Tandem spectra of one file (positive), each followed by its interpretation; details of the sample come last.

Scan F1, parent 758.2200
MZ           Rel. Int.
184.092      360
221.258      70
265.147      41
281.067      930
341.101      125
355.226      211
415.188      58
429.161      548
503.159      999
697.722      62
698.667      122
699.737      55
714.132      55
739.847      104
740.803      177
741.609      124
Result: Likely siloxane background ion. This scan alone may not settle the call. RT = 2535 s

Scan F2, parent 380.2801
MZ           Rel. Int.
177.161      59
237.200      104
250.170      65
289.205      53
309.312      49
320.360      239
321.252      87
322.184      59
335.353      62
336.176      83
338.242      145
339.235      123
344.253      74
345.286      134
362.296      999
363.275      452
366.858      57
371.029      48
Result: Ion formula probably C22H38NO4+. RT = 2541 s

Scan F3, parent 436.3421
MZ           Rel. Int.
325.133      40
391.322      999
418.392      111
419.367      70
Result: Ranked ion formulas (unconfirmed): C26H46NO4+ (32% of fragment height). Neutral losses: CH3NO to 391.322. RT = 2556 s

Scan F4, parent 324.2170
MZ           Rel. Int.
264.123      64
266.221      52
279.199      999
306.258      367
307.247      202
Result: Ion formula probably C18H30NO4+. Some main peaks are unassigned, so the spectrum may be mixed. RT = 2564 s

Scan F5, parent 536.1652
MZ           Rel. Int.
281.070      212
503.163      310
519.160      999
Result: Likely siloxane background ion. This scan alone may not settle the call. RT = 2567 s

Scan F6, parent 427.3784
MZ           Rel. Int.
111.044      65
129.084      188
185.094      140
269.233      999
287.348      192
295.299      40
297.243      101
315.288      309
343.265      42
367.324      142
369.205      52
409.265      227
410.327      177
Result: Ion formula probably C26H51O4+. Some main peaks are unassigned, so the spectrum may be mixed. RT = 2569 s

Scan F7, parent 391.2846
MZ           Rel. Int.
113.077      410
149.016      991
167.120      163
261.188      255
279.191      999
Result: Likely formula C24H38O4 ([M+H]+, ion C24H39O4+). Some main peaks are unassigned, so the spectrum may be mixed. RT = 2577 s

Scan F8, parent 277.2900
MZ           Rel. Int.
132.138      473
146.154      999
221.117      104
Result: No annotation. RT = 2588 s

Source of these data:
Source: Mus musculus; MERS coronavirus
Instrument: LTQ Orbitrap Velos
Treatment: icMERS-CoV MA1 infection, 5x10^4 pfu
Time: day 7
Method: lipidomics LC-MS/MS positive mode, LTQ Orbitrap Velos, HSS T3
Dose: 5x10^4 pfu
Material: lung
Strain: C57BL/6J-hDPP4
Dataset: Mouse lung lipidome response to an icMERS coronavirus MM001
Repository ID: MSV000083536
